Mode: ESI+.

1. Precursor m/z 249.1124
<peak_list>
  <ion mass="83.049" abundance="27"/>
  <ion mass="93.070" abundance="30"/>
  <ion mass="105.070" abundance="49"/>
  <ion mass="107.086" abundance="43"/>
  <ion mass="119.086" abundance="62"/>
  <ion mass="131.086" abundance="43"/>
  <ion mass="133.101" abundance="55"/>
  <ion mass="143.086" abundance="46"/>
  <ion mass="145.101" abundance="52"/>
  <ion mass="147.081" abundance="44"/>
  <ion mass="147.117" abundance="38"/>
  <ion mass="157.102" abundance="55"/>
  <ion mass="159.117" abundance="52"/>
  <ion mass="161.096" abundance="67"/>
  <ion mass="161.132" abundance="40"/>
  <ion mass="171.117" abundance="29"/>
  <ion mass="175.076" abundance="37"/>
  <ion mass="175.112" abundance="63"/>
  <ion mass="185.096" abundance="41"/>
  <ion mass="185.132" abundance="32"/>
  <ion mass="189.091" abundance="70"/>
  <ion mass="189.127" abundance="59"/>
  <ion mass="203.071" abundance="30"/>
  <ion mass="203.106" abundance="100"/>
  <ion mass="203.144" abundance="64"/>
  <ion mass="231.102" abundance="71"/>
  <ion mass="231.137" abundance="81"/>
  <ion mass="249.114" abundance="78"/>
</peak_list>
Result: Neutral losses: H2O to 231.102, CH2O2 to 203.106, C2H4O2 to 189.091, C2H2O3 to 175.112. Fragments with one fitting formula: 171.117 C13H15+, 161.132 C12H17+, 159.117 C12H15+, 157.102 C12H13+, 147.117 C11H15+, 145.101 C11H13+, 143.086 C11H11+, 133.101 C10H13+, 131.086 C10H11+, 119.086 C9H11+, 107.086 C8H11+, 105.070 C8H9+, 93.070 C7H9+, 83.049 C5H7O+. Elutes at 8 s.

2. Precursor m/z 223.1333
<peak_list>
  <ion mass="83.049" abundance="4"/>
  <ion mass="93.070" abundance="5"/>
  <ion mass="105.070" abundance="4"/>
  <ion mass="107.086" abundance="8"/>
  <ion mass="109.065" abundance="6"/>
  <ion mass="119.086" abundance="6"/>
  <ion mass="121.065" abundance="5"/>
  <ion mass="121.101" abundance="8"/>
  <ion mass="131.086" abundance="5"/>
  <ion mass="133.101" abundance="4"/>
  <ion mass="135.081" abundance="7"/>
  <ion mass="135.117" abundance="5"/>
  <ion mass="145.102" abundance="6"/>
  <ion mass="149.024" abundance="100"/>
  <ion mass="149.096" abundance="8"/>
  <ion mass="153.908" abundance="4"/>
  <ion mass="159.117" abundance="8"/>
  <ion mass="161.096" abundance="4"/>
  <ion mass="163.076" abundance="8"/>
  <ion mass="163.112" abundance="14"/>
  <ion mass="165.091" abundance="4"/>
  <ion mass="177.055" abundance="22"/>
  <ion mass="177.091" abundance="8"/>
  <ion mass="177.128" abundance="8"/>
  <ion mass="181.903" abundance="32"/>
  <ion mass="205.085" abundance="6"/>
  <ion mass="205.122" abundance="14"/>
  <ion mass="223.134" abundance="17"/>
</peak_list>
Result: Ion C13H19O3+, likely [M+H]+ of C13H18O3; structure open. Much of the strong signal is not assigned to this ion. Elutes at 41 s.

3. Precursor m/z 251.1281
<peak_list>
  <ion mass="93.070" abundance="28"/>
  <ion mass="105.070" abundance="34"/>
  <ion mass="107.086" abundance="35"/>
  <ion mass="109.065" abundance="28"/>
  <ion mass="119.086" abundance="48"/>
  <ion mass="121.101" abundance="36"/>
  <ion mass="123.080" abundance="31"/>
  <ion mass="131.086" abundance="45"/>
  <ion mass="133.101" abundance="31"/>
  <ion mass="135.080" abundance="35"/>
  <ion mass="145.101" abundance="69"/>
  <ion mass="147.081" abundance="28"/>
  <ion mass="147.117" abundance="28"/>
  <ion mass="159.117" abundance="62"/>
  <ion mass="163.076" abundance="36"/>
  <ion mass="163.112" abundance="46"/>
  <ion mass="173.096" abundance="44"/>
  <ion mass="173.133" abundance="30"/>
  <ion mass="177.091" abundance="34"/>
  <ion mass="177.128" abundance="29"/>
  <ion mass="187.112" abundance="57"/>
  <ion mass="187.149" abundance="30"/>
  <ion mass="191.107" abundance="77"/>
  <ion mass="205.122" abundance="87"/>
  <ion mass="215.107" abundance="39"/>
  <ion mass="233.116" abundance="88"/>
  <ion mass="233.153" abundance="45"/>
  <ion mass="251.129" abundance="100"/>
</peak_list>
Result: Ion C14H19O4+, likely [M+H]+ of C14H18O4; structure open. Confidence 0.84. Elutes at 57 s.
Peaks: 251.129 C14H19O4+ (precursor); 215.107 C14H15O2+ (loss of 2 H2O); 205.122 C13H17O2+ (loss of CH2O2); 191.107 C12H15O2+ (loss of C2H4O2); 187.112 C13H15O+ (loss of CH2O2 + H2O); 177.128 C12H17O+ (loss of C2H2O3); 177.091 C11H13O2+ (loss of C3H6O2); 173.133 C13H17+ (loss of CH2O4); 173.096 C12H13O+ (loss of C2H6O3); 163.112 C11H15O+ (loss of C3H4O3); 163.076 C10H11O2+ (loss of C4H8O2); 159.117 C12H15+ (loss of C2H4O4); 147.117 C11H15+; 147.081 C10H11O+; 145.101 C11H13+; 135.080 C9H11O+; 133.101 C10H13+; 131.086 C10H11+; 123.080 C8H11O+; 121.101 C9H13+; 119.086 C9H11+; 109.065 C7H9O+; 107.086 C8H11+; 105.070 C8H9+; 93.070 C7H9+

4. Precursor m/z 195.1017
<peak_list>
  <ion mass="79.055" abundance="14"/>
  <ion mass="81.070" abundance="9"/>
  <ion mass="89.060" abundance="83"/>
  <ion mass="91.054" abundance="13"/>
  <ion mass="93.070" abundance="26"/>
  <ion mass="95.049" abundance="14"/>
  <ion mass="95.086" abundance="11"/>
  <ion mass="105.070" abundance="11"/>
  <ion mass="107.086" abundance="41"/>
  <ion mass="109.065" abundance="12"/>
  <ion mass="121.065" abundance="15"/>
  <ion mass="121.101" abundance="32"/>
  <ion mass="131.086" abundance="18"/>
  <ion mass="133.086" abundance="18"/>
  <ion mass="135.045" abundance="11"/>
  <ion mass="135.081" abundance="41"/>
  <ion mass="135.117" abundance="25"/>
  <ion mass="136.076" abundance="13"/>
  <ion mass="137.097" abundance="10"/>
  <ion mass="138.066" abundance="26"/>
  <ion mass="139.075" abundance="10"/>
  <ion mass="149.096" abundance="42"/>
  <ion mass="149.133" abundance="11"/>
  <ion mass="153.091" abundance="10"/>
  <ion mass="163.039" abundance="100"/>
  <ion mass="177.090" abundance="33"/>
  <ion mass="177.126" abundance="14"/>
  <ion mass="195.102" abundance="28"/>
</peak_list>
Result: Ion C11H15O3+, likely [M+H]+ of C11H14O3; structure open. Confidence 0.93. Elutes at 60 s.
Peaks: 195.102 C11H15O3+ (precursor); 177.090 C11H13O2+ (loss of H2O); 153.091 C9H13O2+ (loss of C2H2O); 149.096 C10H13O+ (loss of CH2O2); 139.075 C8H11O2+ (loss of C3H4O); 137.097 C9H13O+ (loss of C2H2O2); 135.081 C9H11O+ (loss of C2H4O2); 135.045 C8H7O2+ (loss of C3H8O); 131.086 C10H11+ (loss of CH2O2 + H2O); 121.101 C9H13+ (loss of C2H2O3); 121.065 C8H9O+ (loss of C3H6O2); 109.065 C7H9O+ (loss of C4H6O2); 107.086 C8H11+ (loss of C3H4O3); 105.070 C8H9+ (loss of C3H6O3); 95.086 C7H11+; 95.049 C6H7O+; 93.070 C7H9+; 91.054 C7H7+; 81.070 C6H9+; 79.055 C6H7+

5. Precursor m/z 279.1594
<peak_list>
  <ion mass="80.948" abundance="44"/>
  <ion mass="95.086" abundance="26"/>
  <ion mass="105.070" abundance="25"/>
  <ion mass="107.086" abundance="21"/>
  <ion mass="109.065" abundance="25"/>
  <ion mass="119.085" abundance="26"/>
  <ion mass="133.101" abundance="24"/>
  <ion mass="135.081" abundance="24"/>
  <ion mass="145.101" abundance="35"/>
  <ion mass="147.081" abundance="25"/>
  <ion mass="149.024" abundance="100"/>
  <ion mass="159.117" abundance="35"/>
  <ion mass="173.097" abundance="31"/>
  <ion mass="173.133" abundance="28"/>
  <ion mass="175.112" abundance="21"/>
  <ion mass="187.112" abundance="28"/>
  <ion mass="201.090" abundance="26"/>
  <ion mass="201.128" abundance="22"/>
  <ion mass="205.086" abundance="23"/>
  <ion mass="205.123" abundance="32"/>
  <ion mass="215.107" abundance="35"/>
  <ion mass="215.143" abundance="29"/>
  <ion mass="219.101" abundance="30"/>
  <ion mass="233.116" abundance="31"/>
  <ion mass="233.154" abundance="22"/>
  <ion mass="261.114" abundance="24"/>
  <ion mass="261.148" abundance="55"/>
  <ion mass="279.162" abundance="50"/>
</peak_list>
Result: Neutral losses: H2O to 261.148, CH2O2 to 233.154, CH2O2 + H2O to 215.143, C6H10O4 to 133.101. Fragments with one fitting formula: 173.133 C13H17+, 159.117 C12H15+, 145.101 C11H13+, 135.081 C9H11O+, 133.101 C10H13+, 119.085 C9H11+, 109.065 C7H9O+, 107.086 C8H11+, 105.070 C8H9+, 95.086 C7H11+. Elutes at 79 s.

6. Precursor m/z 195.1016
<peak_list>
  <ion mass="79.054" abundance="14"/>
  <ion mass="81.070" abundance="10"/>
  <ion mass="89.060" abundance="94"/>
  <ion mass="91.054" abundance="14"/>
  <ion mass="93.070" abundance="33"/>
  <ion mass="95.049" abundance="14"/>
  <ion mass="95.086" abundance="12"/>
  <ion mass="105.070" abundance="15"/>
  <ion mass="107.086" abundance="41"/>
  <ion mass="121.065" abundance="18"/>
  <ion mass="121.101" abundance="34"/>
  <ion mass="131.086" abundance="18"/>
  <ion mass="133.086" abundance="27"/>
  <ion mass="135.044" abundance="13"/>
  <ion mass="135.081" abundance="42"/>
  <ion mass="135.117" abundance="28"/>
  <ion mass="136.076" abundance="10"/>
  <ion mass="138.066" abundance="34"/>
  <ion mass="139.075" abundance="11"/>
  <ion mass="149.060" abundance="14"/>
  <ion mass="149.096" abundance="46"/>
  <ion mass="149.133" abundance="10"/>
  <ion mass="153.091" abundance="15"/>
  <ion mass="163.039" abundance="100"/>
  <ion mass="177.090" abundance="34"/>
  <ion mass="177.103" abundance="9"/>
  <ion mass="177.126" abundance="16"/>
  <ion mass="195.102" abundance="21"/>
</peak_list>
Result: Ion C11H15O3+, likely [M+H]+ of C11H14O3; structure open. Confidence 0.93. Elutes at 101 s.
Peaks: 195.102 C11H15O3+ (precursor); 153.091 C9H13O2+ (loss of C2H2O); 149.096 C10H13O+ (loss of CH2O2); 149.060 C9H9O2+ (loss of C2H6O); 139.075 C8H11O2+ (loss of C3H4O); 135.081 C9H11O+ (loss of C2H4O2); 135.044 C8H7O2+ (loss of C3H8O); 131.086 C10H11+ (loss of CH2O2 + H2O); 121.101 C9H13+ (loss of C2H2O3); 121.065 C8H9O+ (loss of C3H6O2); 107.086 C8H11+ (loss of C3H4O3); 105.070 C8H9+ (loss of C3H6O3); 95.086 C7H11+; 95.049 C6H7O+; 93.070 C7H9+; 91.054 C7H7+; 81.070 C6H9+; 79.054 C6H7+

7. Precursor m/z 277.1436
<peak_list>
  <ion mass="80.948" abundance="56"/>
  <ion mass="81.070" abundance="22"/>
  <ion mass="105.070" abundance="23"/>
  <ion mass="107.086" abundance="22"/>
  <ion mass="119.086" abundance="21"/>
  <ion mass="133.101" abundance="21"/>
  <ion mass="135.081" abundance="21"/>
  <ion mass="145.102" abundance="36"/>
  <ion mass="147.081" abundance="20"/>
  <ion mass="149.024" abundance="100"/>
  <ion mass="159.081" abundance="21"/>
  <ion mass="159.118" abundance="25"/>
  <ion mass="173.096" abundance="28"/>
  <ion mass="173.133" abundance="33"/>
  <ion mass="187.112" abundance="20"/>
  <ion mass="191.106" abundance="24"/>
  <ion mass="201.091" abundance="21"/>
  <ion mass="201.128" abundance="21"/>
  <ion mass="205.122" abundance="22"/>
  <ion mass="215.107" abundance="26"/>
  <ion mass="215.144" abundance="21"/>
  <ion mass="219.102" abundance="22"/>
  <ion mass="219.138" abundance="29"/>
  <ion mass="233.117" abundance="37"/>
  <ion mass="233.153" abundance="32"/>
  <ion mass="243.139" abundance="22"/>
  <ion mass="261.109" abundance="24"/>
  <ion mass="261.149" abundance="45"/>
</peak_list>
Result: Tentative composition C16H21O4+. Confidence 0.88. Elutes at 103 s.
Peaks: 233.153 C15H21O2+ (loss of CO2); 233.117 C14H17O3+ (loss of C2H4O); 219.138 C14H19O2+ (loss of C2H2O2); 219.102 C13H15O3+ (loss of C3H6O); 215.144 C15H19O+ (loss of CH2O3); 215.107 C14H15O2+ (loss of C2H6O2); 205.122 C13H17O2+ (loss of C3H4O2); 201.128 C14H17O+ (loss of C2H4O3); 201.091 C13H13O2+ (loss of C3H8O2); 191.106 C12H15O2+ (loss of C4H6O2); 187.112 C13H15O+ (loss of C3H6O3); 173.133 C13H17+; 173.096 C12H13O+; 159.118 C12H15+; 159.081 C11H11O+; 149.024 C8H5O3+; 147.081 C10H11O+; 145.102 C11H13+; 135.081 C9H11O+; 133.101 C10H13+; 119.086 C9H11+; 107.086 C8H11+; 105.070 C8H9+; 81.070 C6H9+

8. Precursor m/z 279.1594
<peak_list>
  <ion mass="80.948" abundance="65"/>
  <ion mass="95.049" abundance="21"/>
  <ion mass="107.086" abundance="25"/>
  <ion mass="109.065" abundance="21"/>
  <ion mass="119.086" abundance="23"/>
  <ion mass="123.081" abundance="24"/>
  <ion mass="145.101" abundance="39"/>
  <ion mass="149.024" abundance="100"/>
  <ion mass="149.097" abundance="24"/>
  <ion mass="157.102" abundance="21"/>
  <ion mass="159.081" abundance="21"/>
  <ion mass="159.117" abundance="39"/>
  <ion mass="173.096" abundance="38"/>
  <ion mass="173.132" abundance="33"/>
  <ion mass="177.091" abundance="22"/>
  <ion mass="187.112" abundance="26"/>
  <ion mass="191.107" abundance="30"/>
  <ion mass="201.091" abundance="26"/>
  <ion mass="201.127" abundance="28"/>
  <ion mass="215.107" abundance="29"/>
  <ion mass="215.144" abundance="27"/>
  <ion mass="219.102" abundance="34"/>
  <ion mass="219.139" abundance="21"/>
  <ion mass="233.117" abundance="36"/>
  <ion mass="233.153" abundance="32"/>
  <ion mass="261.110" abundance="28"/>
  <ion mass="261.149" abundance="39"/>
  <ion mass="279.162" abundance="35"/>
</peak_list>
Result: Ion C16H23O4+, likely [M+H]+ of C16H22O4; structure open. Confidence 0.86. Elutes at 125 s.
Peaks: 279.162 C16H23O4+ (precursor); 261.149 C16H21O3+ (loss of H2O); 233.153 C15H21O2+ (loss of CH2O2); 233.117 C14H17O3+ (loss of C2H6O); 219.139 C14H19O2+ (loss of C2H4O2); 219.102 C13H15O3+ (loss of C3H8O); 215.144 C15H19O+ (loss of CH2O2 + H2O); 215.107 C14H15O2+ (loss of C2H8O2); 201.127 C14H17O+ (loss of C2H6O3); 201.091 C13H13O2+ (loss of C3H10O2); 191.107 C12H15O2+ (loss of C4H8O2); 187.112 C13H15O+ (loss of C3H8O3); 177.091 C11H13O2+; 173.132 C13H17+; 173.096 C12H13O+; 159.117 C12H15+; 159.081 C11H11O+; 157.102 C12H13+; 149.097 C10H13O+; 149.024 C8H5O3+; 145.101 C11H13+; 123.081 C8H11O+; 119.086 C9H11+; 109.065 C7H9O+; 107.086 C8H11+; 95.049 C6H7O+

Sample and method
Instrument: Q Exactive
Study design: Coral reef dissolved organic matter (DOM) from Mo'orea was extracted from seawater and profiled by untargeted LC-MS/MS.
Sample metadata: method: Q Exactive LC-MS/MS, PPL extract; run type: blank
Title: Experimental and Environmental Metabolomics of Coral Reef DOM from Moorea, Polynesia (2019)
